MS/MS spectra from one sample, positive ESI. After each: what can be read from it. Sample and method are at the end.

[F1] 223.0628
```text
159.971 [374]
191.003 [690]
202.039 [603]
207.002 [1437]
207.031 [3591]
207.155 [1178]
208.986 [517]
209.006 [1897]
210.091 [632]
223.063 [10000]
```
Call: Likely siloxane background ion. This scan alone may not settle the call. Eluted at 289 s.

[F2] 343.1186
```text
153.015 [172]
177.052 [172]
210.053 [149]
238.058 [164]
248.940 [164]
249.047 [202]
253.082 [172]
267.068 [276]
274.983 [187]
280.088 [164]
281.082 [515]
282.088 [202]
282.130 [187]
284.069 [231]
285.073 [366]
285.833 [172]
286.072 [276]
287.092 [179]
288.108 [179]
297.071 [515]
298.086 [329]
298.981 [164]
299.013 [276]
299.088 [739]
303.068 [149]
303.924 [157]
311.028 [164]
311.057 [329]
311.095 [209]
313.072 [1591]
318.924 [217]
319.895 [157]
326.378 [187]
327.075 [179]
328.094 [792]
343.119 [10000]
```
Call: C19H19O6+; most likely C19H18O6 as [M+H]+. No structure assigned. Eluted at 321 s.

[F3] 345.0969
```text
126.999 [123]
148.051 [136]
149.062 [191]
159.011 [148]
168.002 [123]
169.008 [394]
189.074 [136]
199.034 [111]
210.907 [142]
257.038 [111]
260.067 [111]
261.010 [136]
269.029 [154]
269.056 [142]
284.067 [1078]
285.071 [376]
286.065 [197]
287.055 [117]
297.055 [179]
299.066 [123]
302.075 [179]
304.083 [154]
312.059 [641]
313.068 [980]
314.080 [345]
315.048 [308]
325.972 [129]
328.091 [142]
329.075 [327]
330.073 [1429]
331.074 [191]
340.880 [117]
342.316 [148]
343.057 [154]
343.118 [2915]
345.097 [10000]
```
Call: C18H17O7+; most likely C18H16O7 as [M+H]+. No structure assigned. This scan alone may not settle the call. Eluted at 296 s.
Peak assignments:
- 287.055 = C15H11O6+ (C3H6O lost)
- 313.068 = C17H13O6+ (CH4O lost)
- 315.048 = C16H11O7+ (C2H6 lost)
- 345.097 = precursor

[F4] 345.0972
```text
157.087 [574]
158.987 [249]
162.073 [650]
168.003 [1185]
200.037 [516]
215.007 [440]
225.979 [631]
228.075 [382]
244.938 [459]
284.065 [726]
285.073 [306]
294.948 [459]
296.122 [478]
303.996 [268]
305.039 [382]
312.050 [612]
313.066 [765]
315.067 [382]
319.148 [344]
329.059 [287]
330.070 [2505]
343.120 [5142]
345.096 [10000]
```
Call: C18H17O7+; most likely C18H16O7 as [M+H]+. No structure assigned. Eluted at 297 s.

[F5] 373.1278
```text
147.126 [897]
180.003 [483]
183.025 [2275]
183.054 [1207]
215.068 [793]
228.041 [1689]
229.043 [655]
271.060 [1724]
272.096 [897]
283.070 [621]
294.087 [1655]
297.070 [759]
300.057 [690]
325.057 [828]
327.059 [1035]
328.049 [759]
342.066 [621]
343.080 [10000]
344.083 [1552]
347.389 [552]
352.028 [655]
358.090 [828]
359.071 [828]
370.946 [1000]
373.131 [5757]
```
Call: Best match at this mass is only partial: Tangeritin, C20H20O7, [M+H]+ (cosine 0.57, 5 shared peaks). Eluted at 345 s.

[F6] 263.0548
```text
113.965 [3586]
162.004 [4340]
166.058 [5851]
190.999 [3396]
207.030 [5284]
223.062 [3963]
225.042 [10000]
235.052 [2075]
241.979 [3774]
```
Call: Likely siloxane background ion. This scan alone may not settle the call. Eluted at 286 s.

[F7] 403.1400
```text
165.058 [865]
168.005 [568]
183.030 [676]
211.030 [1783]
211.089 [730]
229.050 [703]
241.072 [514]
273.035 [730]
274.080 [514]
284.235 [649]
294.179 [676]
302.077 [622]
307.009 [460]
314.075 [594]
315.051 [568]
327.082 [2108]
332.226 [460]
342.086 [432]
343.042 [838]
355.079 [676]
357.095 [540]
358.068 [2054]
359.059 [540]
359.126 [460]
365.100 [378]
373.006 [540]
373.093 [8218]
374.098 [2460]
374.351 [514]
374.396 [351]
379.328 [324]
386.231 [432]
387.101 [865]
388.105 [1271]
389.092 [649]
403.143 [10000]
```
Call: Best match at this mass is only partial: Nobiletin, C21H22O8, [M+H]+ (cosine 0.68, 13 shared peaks). Eluted at 319 s.

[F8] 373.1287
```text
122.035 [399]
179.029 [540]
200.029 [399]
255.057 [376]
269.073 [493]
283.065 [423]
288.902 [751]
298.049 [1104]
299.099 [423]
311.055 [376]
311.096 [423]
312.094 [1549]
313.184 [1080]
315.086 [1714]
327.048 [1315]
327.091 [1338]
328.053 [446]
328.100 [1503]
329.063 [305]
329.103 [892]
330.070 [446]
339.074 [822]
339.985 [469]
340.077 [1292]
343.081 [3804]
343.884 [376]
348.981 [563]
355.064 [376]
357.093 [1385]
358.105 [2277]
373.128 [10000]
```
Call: C20H21O7+; most likely C20H20O7 as [M+H]+. No structure assigned. Eluted at 295 s.

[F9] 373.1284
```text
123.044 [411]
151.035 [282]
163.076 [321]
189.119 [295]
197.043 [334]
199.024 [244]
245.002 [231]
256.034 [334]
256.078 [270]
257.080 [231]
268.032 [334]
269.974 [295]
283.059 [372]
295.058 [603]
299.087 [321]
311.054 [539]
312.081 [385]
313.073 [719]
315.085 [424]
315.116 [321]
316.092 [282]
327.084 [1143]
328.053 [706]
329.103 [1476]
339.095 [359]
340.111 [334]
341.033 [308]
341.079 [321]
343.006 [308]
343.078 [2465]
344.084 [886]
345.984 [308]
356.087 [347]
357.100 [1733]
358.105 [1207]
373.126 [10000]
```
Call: C20H21O7+; most likely C20H20O7 as [M+H]+. No structure assigned. Eluted at 295 s.
Possible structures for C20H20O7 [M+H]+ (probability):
- 3,2',4',5',6-Pentamethoxyflavone, COc1ccc2oc(-c3cc(OC)c(OC)cc3OC)c(OC)c(=O)c2c1: 0.15
- Auranetin, COc1ccc(-c2oc3c(OC)c(OC)c(OC)cc3c(=O)c2OC)cc1: 0.04
- 5,7,2',4',6'-Pentamethoxyflavone, COc1cc(OC)c(-c2cc(=O)c3c(OC)cc(OC)cc3o2)c(OC)c1: 0.03
- Sinensetin, COc1ccc(-c2cc(=O)c3c(OC)c(OC)c(OC)cc3o2)cc1OC: 0.03
- 2-(2,4-dimethoxyphenyl)-3,5,7-trimethoxychromen-4-one, COc1ccc(-c2oc3cc(OC)cc(OC)c3c(=O)c2OC)c(OC)c1: 0.03
- not listed: 0.72
Peak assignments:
- 123.044 = C7H7O2+
- 163.076 = C10H11O2+
- 197.043 = C9H9O5+
- 199.024 = C8H7O6+
- 257.080 = C15H13O4+
- 283.059 = C16H11O5+ (C4H10O2 lost)
- 295.058 = C17H11O5+ (C3H10O2 lost)
- 311.054 = C17H11O6+ (C3H10O lost)
- 315.085 = C17H15O6+ (C3H6O lost)
- 327.084 = C18H15O6+ (C2H6O lost)
- 329.103 = C18H17O6+ (C2H4O lost)
- 343.078 = C18H15O7+ (C2H6 lost)
- 373.126 = precursor

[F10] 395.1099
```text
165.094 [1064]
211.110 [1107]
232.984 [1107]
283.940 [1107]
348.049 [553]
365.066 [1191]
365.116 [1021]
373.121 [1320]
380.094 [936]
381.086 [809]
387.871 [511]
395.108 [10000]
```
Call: Ion formula C20H20NaO7+; adduct and structure open. This scan alone may not settle the call. Eluted at 293 s.

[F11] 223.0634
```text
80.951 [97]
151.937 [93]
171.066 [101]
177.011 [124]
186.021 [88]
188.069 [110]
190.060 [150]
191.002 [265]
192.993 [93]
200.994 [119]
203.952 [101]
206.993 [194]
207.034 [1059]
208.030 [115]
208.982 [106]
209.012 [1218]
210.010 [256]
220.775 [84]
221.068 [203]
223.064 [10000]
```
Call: Likely siloxane background ion. This scan alone may not settle the call. Eluted at 288 s.

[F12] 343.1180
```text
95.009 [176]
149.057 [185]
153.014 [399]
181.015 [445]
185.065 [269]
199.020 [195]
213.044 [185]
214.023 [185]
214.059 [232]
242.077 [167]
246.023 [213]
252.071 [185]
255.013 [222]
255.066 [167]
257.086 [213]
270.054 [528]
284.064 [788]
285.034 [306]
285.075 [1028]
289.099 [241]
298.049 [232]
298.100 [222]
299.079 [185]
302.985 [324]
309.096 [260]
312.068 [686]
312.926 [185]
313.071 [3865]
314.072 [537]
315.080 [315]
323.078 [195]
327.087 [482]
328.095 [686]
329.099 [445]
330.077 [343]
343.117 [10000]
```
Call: C19H19O6+; most likely C19H18O6 as [M+H]+. No structure assigned. This scan alone may not settle the call. Eluted at 294 s.
Peak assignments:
- 255.066 = C15H11O4+ (C4H8O2 lost)
- 285.075 = C16H13O5+ (C3H6O lost)
- 313.071 = C17H13O6+ (C2H6 lost)
- 327.087 = C18H15O6+ (CH4 lost)
- 329.099 = C18H17O6+ (CH2 lost)
- 343.117 = precursor

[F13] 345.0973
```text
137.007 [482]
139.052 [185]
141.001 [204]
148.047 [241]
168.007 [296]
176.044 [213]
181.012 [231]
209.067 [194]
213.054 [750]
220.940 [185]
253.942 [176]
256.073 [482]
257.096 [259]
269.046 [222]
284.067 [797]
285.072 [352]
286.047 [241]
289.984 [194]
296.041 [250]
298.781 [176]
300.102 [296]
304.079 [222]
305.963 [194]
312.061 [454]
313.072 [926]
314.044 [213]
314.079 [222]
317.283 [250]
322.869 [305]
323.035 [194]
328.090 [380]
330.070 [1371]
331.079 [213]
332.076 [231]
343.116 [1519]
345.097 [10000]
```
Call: C18H17O7+; most likely C18H16O7 as [M+H]+. No structure assigned. Eluted at 296 s.
Possible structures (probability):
- Hirsutidin, COc1cc(O)c2cc(O)c(-c3cc(OC)c(O)c(OC)c3)[o+]c2c1 as [M]+: 0.07
- 7-hydroxy-3-(2-hydroxy-3,4,5-trimethoxyphenyl)chromen-4-one, COc1cc(-c2coc3cc(O)ccc3c2=O)c(O)c(OC)c1OC as [M+H]+: 0.04
- not listed: 0.89
Peak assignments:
- 137.007 = C3H5O6+
- 141.001 = C2H5O7+
- 181.012 = C8H5O5+
- 213.054 = C13H9O3+
- 313.072 = C17H13O6+ (CH4O lost)
- 331.079 = C17H15O7+ (CH2 lost)
- 345.097 = precursor

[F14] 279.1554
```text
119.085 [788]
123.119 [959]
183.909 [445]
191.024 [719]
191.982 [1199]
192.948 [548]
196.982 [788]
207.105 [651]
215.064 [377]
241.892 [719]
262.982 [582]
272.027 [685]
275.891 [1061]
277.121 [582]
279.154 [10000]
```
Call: Best ion formula, uncertain: C14H24NaO4+. Another ion of the same compound would help confirm this. Eluted at 299 s.

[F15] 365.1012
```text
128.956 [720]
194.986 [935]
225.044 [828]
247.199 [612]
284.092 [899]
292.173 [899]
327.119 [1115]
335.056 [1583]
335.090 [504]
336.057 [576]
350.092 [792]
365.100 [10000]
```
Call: Ion formula C19H18NaO6+; adduct and structure open. This scan alone may not settle the call. Eluted at 318 s.

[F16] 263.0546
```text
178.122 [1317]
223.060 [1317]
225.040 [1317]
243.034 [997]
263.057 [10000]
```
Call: Likely siloxane background ion. This scan alone may not settle the call. Eluted at 288 s.

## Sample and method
Source: Citrus sinensis
Instrument: maXis 4G
Sample: extract: ethanol (100%); material: leaf
Project: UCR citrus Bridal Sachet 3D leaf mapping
